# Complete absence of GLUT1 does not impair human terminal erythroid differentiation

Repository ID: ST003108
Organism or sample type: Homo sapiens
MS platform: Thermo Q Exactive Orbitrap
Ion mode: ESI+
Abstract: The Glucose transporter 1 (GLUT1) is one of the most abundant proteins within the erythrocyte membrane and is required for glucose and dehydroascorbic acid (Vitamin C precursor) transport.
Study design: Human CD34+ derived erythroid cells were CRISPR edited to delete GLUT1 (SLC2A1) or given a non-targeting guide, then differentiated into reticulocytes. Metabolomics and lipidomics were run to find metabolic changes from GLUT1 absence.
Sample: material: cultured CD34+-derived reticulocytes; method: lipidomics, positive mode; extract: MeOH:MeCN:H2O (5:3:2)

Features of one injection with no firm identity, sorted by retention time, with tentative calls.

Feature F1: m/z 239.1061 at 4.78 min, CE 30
76.9644 4
88.0760 5 (C4H10NO+ (loss of C4H9NO3S))
89.0602 20 (C4H9O2+ (loss of C4H10N2O2S))
102.1279 25 (C6H16N+ (loss of C2H3NO4S))
131.1178 7 (C6H15N2O+ (loss of C2H4O3S))
133.0855 6 (C6H13O3+ (loss of C2H6N2OS))
137.0212 5
137.9230 4
153.9663 5
154.9647 7
155.0065 6
155.0318 14
197.0795 6
239.1057 100 (precursor)
Interpretation: Tentative composition C8H19N2O4S+. The call may need more than this one scan. The spectrum may be mixed.
Candidates for C8H18N2O4S [M+H]+, with the chance of each: 4-(2-Hydroxyethyl)-1-piperazineethanesulfonic acid, O=S(=O)(O)CCN1CCN(CCO)CC1 0.35 | something else 0.65

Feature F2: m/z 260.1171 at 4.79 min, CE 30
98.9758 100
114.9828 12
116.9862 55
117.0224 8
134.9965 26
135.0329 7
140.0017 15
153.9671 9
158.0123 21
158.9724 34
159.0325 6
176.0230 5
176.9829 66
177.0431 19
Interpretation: Probably not a sample metabolite as such: calcium adduct ion, CaC10H22NO4+. The spectrum may be mixed.

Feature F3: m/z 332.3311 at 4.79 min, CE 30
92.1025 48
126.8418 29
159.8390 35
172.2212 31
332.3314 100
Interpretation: Tentative composition C23H42N+. Some main peaks are unassigned, so the spectrum may be mixed.

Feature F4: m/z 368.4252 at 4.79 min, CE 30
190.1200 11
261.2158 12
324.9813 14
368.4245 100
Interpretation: Tentative composition C25H54N+.

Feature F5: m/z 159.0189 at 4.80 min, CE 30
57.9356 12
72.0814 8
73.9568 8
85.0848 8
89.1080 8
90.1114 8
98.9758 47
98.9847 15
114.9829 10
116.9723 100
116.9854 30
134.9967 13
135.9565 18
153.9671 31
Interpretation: Reads as inorganic or metal-containing ion.

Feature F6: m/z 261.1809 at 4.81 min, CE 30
98.9759 19
100.0761 6 (C5H10NO+ (loss of C7H15NO3))
112.0758 9 (C6H10NO+ (loss of C6H15NO3))
114.0916 100 (C6H12NO+ (loss of C6H13NO3))
116.9860 12
118.9675 5
119.0194 5
149.0231 15
158.1173 51 (C8H16NO2+ (loss of C4H9NO2))
159.0501 16
159.9702 11
177.0602 5
177.9803 38
261.1806 99 (precursor)
Interpretation: Tentative composition C12H25N2O4+. The call may need more than this one scan.

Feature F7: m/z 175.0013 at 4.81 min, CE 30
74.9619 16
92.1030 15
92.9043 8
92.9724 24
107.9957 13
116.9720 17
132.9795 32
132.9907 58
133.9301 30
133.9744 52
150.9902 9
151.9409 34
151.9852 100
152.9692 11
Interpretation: Reads as inorganic or metal-containing ion. The spectrum may be mixed.

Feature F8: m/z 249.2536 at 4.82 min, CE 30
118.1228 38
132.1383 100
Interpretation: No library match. No formula scored well. Fragments with one fitting formula: 132.1383 C7H18NO+, 118.1228 C6H16NO+.

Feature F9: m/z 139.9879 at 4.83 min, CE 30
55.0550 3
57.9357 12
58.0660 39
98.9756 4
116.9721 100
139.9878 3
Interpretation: Probably not a sample metabolite as such: nickel adduct ion, NiC4H6N2+.

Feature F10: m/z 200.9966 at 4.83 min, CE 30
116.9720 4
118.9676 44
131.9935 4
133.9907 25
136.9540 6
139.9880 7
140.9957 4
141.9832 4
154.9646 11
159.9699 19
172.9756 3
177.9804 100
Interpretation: Reads as inorganic or metal-containing ion.

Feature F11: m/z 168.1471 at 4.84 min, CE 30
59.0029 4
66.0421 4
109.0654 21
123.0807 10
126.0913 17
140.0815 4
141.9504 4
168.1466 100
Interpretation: The ion is C7H19N3Na+. Another ion of the same compound would help confirm this.

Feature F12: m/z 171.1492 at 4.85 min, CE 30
72.0451 25 (C3H6NO+ (loss of C6H13N))
89.0715 47 (C3H9N2O+ (loss of C6H10))
92.1020 13
92.1070 6
100.0761 33 (C5H10NO+ (loss of C4H9N))
111.0804 7 (C7H11O+ (loss of C2H8N2))
127.9799 7
171.1490 100 (precursor)
Interpretation: Tentative composition C9H19N2O+.
Candidates for C9H18N2O [M+H]+, with the chance of each: 3-Cyclohexyl-1,1-dimethylurea, CN(C)C(=O)NC1CCCCC1 0.07 | N-(3-pyrrolidin-1-ylpropyl)acetamide, CC(=O)NCCCN1CCCC1 (in silico) 0.03 | something else 0.90

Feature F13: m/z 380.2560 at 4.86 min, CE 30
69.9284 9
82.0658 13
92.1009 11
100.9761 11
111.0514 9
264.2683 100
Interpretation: The ion is C18H39NO5P+.

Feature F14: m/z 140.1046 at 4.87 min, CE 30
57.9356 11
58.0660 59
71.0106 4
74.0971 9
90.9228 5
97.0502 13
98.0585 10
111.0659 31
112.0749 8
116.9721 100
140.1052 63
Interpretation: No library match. No formula scored well. Fragments with one fitting formula: 74.0971 C4H12N+, 58.0660 C3H8N+. The spectrum may be mixed.

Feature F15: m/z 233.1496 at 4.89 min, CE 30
113.0839 12
130.0863 100 (C6H12NO2+ (loss of C4H9NO2))
146.0817 4
202.2446 4
233.1496 27 (precursor)
Interpretation: C10H21N2O4+; most likely C10H20N2O4 as [M+H]+. No structure assigned.
Candidates for C10H20N2O4 [M+H]+, with the chance of each: [O-][N+]1(CC[N+]2([O-])CCOCC2)CCOCC1 (in silico) 0.12 | something else 0.88

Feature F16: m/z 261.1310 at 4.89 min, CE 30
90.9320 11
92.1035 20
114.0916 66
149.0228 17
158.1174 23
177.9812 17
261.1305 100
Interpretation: Tentative composition C10H22NaO6+. Another ion of the same compound would help confirm this. Some main peaks are unassigned, so the spectrum may be mixed. The spectrum may be mixed.

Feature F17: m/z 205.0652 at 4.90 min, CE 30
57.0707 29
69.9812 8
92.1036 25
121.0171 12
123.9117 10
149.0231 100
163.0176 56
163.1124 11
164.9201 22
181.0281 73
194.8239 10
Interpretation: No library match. No formula scored well. Fragments with one fitting formula: 57.0707 C4H9+. The spectrum may be mixed.

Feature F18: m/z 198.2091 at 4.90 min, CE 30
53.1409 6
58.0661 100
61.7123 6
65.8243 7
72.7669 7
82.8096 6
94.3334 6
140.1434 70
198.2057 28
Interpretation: Reads as multiply charged ion. Another ion of the same compound would help confirm this.

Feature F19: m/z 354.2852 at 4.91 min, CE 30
50.9260 7
59.0499 15 (C3H7O+)
76.9682 9
94.0648 9
103.0757 100 (C5H11O2+)
191.0426 11
244.2852 10
323.6973 12
Interpretation: Tentative composition C17H40NO6+. Class: Organooxygen compounds. This scan alone may not settle the call.
Candidates for C17H36O6 [M+NH4]+, with the chance of each: CCCCCCOCCOCCOCCOCCOCCOC 0.14 | something else 0.86

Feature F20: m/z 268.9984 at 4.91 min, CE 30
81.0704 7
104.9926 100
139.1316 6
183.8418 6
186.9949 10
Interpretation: Probably not a sample metabolite as such: salt cluster ion, C6H9O6Na4+. This scan alone may not settle the call. The spectrum may be mixed.

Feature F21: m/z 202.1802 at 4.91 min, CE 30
52.9527 5
62.0609 11 (C2H8NO+ (loss of C9H16O))
65.0679 5
69.9273 4
86.0967 4 (C5H12N+ (loss of C6H12O2))
102.0915 31 (C5H12NO+ (loss of C6H12O))
202.1799 100 (precursor)
Interpretation: [M+H]+ of C11H23NO2, probably 4-Hydroxy-1-(2-hydroxyethyl)-2,2,6,6-tetramethylpiperidine, CC1(C)CC(O)CC(C)(C)N1CCO.
Candidates for C11H23NO2 [M+H]+, with the chance of each: 4-Hydroxy-1-(2-hydroxyethyl)-2,2,6,6-tetramethylpiperidine, CC1(C)CC(O)CC(C)(C)N1CCO 0.81 | something else 0.19

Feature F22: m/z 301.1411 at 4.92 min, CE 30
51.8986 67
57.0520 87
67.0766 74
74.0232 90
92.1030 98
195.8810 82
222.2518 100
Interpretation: The ion is C16H22NaO4+. Another ion of the same compound would help confirm this. Some main peaks are unassigned, so the spectrum may be mixed.

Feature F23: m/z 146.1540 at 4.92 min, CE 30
58.0660 10 (C3H8N+ (loss of C5H12O))
72.0815 100 (C4H10N+ (loss of C4H10O))
75.0924 9
84.0815 3
86.0971 11 (C5H12N+ (loss of C3H8O))
100.1125 7 (C6H14N+ (loss of C2H6O))
104.1073 14 (C5H14NO+ (loss of C3H6))
112.1124 26 (C7H14N+ (loss of CH6O))
128.1068 6
129.1386 19
146.1539 28 (precursor)
Interpretation: C8H20NO+; most likely C8H19NO as [M+H]+. No structure assigned. Class: Organonitrogen compounds. The spectrum may be mixed.

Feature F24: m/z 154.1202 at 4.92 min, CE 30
72.0815 20 (C4H10N+ (loss of C3H7NaO))
74.9005 15
109.1014 19
111.0658 41
112.0744 19 (C4H11NNaO+ (loss of C3H6))
125.0814 25
154.1235 100
Interpretation: Tentative composition C7H17NNaO+.
Candidates for C7H17NO [M+Na]+, with the chance of each: N,N-diethylpropan-2-amine oxide, CC[N+]([O-])(CC)C(C)C 0.18 | N-methyl-N-propan-2-ylpropan-2-amine oxide, CC(C)[N+](C)([O-])C(C)C 0.11 | N,N-diethylpropan-1-amine oxide, CCC[N+]([O-])(CC)CC (in silico) 0.03 | something else 0.68

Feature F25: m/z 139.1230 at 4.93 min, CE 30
60.9400 1
64.8877 1
68.8869 1
82.0659 2 (C5H8N+ (loss of C3H7N))
83.0611 2 (C4H7N2+ (loss of C4H8))
97.0651 3
110.0842 4
139.1229 100 (precursor)
Interpretation: The ion is C8H15N2+.
Candidates, with the chance of each: C4mim, CCCCn1cc[n+](C)c1 as [M]+ 0.30 | 6-methyl-2,3,4,6,7,8-hexahydropyrrolo[1,2-a]pyrimidine, CC1CCC2=NCCCN21 as [M+H]+ 0.12 | 2-[(Z)-but-1-enyl]-1,4,5,6-tetrahydropyrimidine, CCC=CC1=NCCCN1 as [M+H]+ 0.08 | something else 0.50

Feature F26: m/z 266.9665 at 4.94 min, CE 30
98.9846 22 (H4O4P+ (loss of C3H5O6P))
140.9945 87 (C2H6O5P+ (loss of CH3O5P))
168.9895 100 (C3H6O6P+ (loss of H3PO4))
196.0455 6
Interpretation: [M+H]+ of C3H8O10P2; a weak lead is 2,3-Bisphosphoglyceric acid, O=C(O)C(COP(=O)(O)O)OP(=O)(O)O or something close to it. Class: Organic phosphonic acids and derivatives.
Candidates for C3H8O10P2 [M+H]+, with the chance of each: 2,3-Bisphosphoglyceric acid, O=C(O)C(COP(=O)(O)O)OP(=O)(O)O 0.38 | 1,3-Bisphosphoglyceric acid, O=C(OP(=O)(O)O)C(O)COP(=O)(O)O 0.09 | (1,2-dihydroxy-3-oxo-3-phosphonooxypropyl)phosphonic acid, O=C(OP(=O)(O)O)C(O)C(O)P(=O)(O)O 0.03 | something else 0.50

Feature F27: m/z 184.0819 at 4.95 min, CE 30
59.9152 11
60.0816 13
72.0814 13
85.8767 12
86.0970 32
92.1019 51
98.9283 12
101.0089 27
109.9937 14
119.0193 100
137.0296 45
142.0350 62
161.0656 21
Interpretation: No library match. No formula scored well. Precursor loses C3H6 to 142.0350. The spectrum may be mixed.

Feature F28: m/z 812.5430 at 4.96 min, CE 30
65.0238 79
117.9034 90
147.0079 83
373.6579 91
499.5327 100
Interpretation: Tentative composition C44H79NO10P+. This scan alone may not settle the call.

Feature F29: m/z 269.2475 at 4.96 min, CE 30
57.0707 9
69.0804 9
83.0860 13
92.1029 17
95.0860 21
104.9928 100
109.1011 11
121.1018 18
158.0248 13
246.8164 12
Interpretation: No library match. No formula scored well. Fragments with one fitting formula: 109.1011 C8H13+, 95.0860 C7H11+, 83.0860 C6H11+, 57.0707 C4H9+. The spectrum may be mixed.
